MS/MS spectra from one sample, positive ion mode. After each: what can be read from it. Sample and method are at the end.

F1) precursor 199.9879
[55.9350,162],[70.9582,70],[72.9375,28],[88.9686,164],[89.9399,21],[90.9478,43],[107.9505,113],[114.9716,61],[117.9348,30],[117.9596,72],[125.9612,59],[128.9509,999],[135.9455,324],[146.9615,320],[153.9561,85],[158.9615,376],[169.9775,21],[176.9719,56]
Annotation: Likely inorganic or metal-containing ion. Estimated probability 0.80. Elutes at 376 s.

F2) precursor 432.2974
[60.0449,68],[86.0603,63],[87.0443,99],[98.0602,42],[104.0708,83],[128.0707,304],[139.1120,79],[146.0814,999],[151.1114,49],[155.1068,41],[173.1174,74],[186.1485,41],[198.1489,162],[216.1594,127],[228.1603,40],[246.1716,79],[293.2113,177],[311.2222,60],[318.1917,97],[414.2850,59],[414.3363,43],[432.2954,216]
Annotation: Best ion formula, uncertain: C22H42NO7+. Estimated probability 0.76. Elutes at 380 s.
Annotated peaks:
- 60.0449: C2H6NO+
- 86.0603: C4H8NO+
- 87.0443: C4H7O2+
- 98.0602: C5H8NO+
- 104.0708: C4H10NO2+
- 128.0707: C6H10NO2+
- 139.1120: C9H15O+
- 146.0814: C6H12NO3+
- 151.1114: C10H15O+
- 155.1068: C9H15O2+
- 173.1174: C9H17O3+
- 186.1485: C10H20NO2+
- 198.1489: C11H20NO2+
- 216.1594: C11H22NO3+
- 228.1603: C12H22NO3+
- 311.2222: C18H31O4+ (C4H11NO3 lost)
- 318.1917: C15H28NO6+ (C7H14O lost)
- 414.2850: C22H40NO6+ (H2O lost)
- 432.2954: C22H42NO7+ precursor

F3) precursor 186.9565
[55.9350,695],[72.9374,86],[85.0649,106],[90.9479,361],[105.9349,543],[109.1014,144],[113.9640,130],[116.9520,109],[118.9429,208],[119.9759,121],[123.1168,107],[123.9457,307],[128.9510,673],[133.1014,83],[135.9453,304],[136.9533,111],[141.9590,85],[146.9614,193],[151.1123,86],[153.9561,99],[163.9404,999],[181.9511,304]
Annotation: Likely inorganic or metal-containing ion. Estimated probability 0.80. Elutes at 381 s.

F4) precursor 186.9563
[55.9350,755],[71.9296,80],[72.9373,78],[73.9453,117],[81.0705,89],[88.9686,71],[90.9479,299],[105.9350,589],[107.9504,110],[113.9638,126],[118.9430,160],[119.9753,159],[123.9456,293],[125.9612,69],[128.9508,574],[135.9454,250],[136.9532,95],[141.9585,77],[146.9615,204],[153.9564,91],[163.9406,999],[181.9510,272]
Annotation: Likely inorganic or metal-containing ion. Estimated probability 0.80. Elutes at 387 s.

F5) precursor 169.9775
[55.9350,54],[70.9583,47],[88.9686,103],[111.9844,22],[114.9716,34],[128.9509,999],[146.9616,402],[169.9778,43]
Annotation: Likely inorganic or metal-containing ion. Estimated probability 0.80. Elutes at 385 s.

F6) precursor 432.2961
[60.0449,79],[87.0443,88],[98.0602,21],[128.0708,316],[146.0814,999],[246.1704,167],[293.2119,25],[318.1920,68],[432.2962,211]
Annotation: Best ion formula, uncertain: C22H42NO7+. This scan alone may not settle the call. Estimated probability 0.74. Elutes at 385 s.
Annotated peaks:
- 60.0449: C2H6NO+
- 87.0443: C4H7O2+
- 128.0708: C6H10NO2+
- 146.0814: C6H12NO3+
- 246.1704: C12H24NO4+ (C10H18O3 lost)
- 318.1920: C15H28NO6+ (C7H14O lost)
- 432.2962: C22H42NO7+ precursor

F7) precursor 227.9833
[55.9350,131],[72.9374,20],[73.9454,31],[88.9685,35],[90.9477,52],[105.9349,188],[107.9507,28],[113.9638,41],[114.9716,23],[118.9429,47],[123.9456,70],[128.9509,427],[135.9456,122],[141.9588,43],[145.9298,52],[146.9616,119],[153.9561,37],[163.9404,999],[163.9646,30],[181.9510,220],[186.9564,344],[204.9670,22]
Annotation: Likely inorganic or metal-containing ion. Estimated probability 0.80. Elutes at 387 s.

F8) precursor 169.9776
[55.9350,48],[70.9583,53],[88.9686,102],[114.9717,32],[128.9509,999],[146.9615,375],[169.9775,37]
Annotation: Likely inorganic or metal-containing ion. Estimated probability 0.80. Elutes at 379 s.

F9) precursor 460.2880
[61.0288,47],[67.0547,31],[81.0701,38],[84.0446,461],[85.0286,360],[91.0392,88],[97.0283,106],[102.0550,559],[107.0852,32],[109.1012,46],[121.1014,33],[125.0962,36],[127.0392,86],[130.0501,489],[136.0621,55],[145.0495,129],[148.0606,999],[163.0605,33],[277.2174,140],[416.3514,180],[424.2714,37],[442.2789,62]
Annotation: By mass alone: 148.0606 C5H10NO4+, 136.0621 C5H6N5+, 130.0501 C5H8NO3+, 127.0392 C6H7O3+, 102.0550 C4H8NO2+, 97.0283 C5H5O2+, 91.0392 C3H7O3+, 85.0286 C4H5O2+, 84.0446 C4H6NO+. No confident formula. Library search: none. Elutes at 392 s.

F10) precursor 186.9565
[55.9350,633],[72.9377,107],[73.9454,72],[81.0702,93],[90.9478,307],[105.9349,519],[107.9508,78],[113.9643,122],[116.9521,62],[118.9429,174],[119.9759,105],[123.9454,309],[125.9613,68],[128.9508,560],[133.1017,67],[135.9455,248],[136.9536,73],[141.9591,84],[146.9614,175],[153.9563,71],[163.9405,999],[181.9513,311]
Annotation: Likely inorganic or metal-containing ion. Estimated probability 0.80. Elutes at 373 s.

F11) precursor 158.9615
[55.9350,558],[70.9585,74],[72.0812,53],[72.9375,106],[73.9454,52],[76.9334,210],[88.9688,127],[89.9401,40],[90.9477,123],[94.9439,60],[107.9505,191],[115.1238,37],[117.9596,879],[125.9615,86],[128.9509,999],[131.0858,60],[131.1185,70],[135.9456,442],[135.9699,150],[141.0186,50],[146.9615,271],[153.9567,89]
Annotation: Likely inorganic or metal-containing ion. Estimated probability 0.80. Elutes at 388 s.

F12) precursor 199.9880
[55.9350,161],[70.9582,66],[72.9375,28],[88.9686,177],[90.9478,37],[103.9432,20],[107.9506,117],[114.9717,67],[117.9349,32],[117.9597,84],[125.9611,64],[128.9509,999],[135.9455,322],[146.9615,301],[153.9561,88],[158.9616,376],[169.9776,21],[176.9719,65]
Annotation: Likely inorganic or metal-containing ion. Estimated probability 0.80. Elutes at 387 s.

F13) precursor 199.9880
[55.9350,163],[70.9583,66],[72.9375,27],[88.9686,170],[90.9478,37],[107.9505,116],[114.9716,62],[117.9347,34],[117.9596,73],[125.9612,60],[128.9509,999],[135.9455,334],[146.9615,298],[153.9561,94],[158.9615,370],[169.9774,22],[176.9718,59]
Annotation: Likely inorganic or metal-containing ion. Estimated probability 0.80. Elutes at 381 s.

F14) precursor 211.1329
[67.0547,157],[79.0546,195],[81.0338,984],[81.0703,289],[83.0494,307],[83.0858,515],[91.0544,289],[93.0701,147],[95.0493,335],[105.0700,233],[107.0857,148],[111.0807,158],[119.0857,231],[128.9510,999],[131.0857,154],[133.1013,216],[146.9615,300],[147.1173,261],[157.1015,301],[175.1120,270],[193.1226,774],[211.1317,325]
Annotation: Ion C12H19O3+, likely [M+H]+ of C12H18O3; structure open. Estimated probability 0.93. Elutes at 384 s.
Ranked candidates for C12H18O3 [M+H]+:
- 2-furan-octanoic acid, O=C(O)CCCCCCCc1ccco1 0.41
- none of these 0.59
Annotated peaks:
- 67.0547: C5H7+ (C7H12O3 lost)
- 79.0546: C6H7+ (C6H12O3 lost)
- 81.0338: C5H5O+ (C7H14O2 lost)
- 81.0703: C6H9+ (C6H10O3 lost)
- 83.0494: C5H7O+ (C7H12O2 lost)
- 83.0858: C6H11+ (C6H8O3 lost)
- 91.0544: C7H7+ (C5H12O3 lost)
- 93.0701: C7H9+ (C5H10O3 lost)
- 95.0493: C6H7O+ (C6H12O2 lost)
- 105.0700: C8H9+ (C4H10O3 lost)
- 107.0857: C8H11+ (C4H8O3 lost)
- 111.0807: C7H11O+ (C5H8O2 lost)
- 119.0857: C9H11+ (C3H8O3 lost)
- 131.0857: C10H11+ (C2H8O3 lost)
- 133.1013: C10H13+ (C2H6O3 lost)
- 147.1173: C11H15+ (CH2O2 + H2O lost)
- 157.1015: C12H13+ (3 H2O lost)
- 175.1120: C12H15O+ (2 H2O lost)
- 193.1226: C12H17O2+ (H2O lost)
- 211.1317: C12H19O3+ precursor

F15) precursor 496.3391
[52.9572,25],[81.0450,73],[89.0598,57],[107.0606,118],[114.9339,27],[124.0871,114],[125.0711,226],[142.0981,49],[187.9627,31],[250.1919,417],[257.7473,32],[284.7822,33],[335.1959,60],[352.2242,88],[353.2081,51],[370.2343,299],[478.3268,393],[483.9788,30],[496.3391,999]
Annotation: Best ion formula, uncertain: C29H47NNaO4+. This ion alone may not settle the call. Elutes at 389 s.

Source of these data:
Acquired on: Q Exactive
Method: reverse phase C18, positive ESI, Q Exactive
Material: Tomato
Extract: methanol-water 1:1
Project: Burger ingredients common human diet
Repository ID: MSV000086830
